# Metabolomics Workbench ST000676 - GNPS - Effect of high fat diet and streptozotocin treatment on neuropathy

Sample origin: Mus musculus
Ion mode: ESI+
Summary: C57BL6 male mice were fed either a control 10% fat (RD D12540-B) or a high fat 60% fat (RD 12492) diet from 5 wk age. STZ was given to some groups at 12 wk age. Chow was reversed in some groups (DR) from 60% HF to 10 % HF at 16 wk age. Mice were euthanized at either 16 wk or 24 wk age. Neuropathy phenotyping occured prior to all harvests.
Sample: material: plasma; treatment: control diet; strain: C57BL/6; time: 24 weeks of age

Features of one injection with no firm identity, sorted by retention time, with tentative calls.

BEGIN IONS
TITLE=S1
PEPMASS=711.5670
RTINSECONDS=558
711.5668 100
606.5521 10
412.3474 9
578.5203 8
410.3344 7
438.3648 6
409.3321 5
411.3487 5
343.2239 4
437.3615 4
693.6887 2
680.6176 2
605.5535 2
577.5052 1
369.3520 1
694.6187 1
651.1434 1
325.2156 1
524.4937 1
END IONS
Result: Ion formula C47H76NaO3+; adduct and structure open. Another ion of the same compound would help confirm this.

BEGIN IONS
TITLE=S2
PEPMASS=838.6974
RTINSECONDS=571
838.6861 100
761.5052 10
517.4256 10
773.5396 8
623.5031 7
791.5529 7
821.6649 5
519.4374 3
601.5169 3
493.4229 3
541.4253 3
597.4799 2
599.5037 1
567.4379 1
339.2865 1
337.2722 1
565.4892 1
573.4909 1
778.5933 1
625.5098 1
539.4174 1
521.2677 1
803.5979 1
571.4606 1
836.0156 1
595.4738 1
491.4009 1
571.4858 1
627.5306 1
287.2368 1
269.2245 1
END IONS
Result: Ion formula C53H92NO6+; adduct and structure open. Class: Glycerolipids. (p = 0.96).
Fragment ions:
269.2245 C20H29+
287.2368 C20H31O+
337.2722 C21H37O3+
339.2865 C21H39O3+
493.4229 C31H57O4+
517.4256 C33H57O4+
519.4374 C33H59O4+
541.4253 C35H57O4+
567.4379 C37H59O4+
595.4738 C39H63O4+
599.5037 C39H67O4+
601.5169 C39H69O4+
623.5031 C41H67O4+
627.5306 C41H71O4+
821.6649 C53H89O6+ (NH3 lost)
838.6861 precursor

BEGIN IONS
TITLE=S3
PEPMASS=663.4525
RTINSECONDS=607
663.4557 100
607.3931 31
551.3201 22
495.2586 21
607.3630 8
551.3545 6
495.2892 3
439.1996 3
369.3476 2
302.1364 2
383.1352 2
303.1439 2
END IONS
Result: Ion formula probably C42H64O4P+. This scan alone may not settle the call.

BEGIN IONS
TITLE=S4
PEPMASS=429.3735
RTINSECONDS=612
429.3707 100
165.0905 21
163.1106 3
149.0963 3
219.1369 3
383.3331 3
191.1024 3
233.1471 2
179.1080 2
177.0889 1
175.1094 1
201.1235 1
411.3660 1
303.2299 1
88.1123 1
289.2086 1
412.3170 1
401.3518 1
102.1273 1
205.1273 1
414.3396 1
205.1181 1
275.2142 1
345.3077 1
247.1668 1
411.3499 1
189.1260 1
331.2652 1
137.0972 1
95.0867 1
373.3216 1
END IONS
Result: Tentative formulas, best first: C29H49O2+ 0.89. Under C29H49O2+: fragments: 303.2299 C20H31O2+, 219.1369 C14H19O2+, 165.0905 C10H13O2+, 163.1106 C11H15O+, 149.0963 C10H13O+.

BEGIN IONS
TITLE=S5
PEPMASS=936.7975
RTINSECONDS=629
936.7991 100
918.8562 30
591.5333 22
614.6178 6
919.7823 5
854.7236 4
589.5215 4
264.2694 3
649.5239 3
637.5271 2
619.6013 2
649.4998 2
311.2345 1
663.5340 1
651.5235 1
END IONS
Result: Ion formula C60H106NO6+; adduct and structure open. (p = 0.99).
Fragment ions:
264.2694 C18H34N+
311.2345 C22H31O+
591.5333 C38H71O4+
614.6178 C42H80NO+
619.6013 C41H79O3+
854.7236 C54H96NO6+ (C6H10 lost)
936.7991 precursor

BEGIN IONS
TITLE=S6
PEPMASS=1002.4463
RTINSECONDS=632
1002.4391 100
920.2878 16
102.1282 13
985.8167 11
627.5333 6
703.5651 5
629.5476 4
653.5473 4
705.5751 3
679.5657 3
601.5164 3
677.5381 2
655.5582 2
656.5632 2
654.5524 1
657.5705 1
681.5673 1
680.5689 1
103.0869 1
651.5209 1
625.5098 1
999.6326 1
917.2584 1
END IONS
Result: Fragments with one fitting formula: 103.0869 C4H11N2O+, 102.1282 C6H16N+.

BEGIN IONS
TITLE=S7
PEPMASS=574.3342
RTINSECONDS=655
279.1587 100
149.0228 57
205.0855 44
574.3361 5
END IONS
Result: Ion formula probably C32H48NO8+. Another ion of the same compound would help confirm this. (p = 0.79).
Fragment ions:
149.0228 C8H5O3+
205.0855 C12H13O3+
279.1587 C16H23O4+
574.3361 precursor

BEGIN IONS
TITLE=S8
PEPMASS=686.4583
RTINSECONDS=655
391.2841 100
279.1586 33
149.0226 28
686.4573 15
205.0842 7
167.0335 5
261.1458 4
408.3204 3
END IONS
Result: Ion formula probably C40H64NO8+. Another ion of the same compound would help confirm this. (p = 0.52).
Fragment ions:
149.0226 C8H5O3+
167.0335 C8H7O4+
205.0842 C12H13O3+
279.1586 C16H23O4+
391.2841 C24H39O4+
686.4573 precursor

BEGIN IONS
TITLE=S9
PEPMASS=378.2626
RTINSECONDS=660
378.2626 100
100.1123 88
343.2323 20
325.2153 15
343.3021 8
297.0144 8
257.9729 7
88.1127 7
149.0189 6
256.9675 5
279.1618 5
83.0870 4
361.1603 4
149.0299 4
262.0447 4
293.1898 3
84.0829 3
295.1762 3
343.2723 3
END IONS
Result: Fragments with one fitting formula: 100.1123 C6H14N+, 88.1127 C5H14N+. Tentative formulas, best first: C22H36NO4+ 0.33.

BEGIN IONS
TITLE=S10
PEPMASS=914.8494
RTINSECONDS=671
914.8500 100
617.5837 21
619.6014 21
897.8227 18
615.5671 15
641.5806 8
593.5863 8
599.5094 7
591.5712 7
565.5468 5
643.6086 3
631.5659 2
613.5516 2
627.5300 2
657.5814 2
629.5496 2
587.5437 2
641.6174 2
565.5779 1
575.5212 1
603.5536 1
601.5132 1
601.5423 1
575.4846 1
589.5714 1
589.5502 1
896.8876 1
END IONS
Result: Ion C59H112NO5+, likely [M+NH4]+ of C59H108O5; structure open. (p = 0.90).
Fragment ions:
591.5712 C39H75O3+
593.5863 C39H77O3+
613.5516 C41H73O3+
615.5671 C41H75O3+
617.5837 C41H77O3+
619.6014 C41H79O3+
629.5496 C41H73O4+
631.5659 C41H75O4+
641.6174 C44H81O2+
657.5814 C43H77O4+
897.8227 C59H109O5+ (NH3 lost)
914.8500 precursor

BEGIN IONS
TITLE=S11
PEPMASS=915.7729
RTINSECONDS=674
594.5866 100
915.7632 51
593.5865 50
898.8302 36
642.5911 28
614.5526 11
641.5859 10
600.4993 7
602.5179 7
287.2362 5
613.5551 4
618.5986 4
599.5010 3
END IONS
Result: Ion formula probably C56H108KO6+. Another ion of the same compound would help confirm this.

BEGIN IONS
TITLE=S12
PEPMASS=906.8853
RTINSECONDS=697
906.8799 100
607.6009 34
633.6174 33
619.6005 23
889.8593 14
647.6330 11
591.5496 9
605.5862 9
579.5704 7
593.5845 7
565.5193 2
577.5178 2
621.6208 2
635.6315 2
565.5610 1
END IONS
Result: Ion formula probably C58H116NO5+.
Fragment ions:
565.5193 C36H69O4+
579.5704 C38H75O3+
593.5845 C39H77O3+
605.5862 C40H77O3+
607.6009 C40H79O3+
619.6005 C41H79O3+
621.6208 C41H81O3+
633.6174 C42H81O3+
635.6315 C42H83O3+
647.6330 C43H83O3+
889.8593 C58H113O5+ (NH3 lost)
906.8799 precursor

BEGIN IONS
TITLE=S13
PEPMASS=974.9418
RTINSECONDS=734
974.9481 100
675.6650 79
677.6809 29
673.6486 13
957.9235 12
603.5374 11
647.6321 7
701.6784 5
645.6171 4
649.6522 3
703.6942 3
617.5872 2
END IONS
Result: Ion formula probably C63H124NO5+.
Fragment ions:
645.6171 C43H81O3+
647.6321 C43H83O3+
673.6486 C45H85O3+
675.6650 C45H87O3+
677.6809 C45H89O3+
701.6784 C47H89O3+
957.9235 C63H121O5+ (NH3 lost)
974.9481 precursor
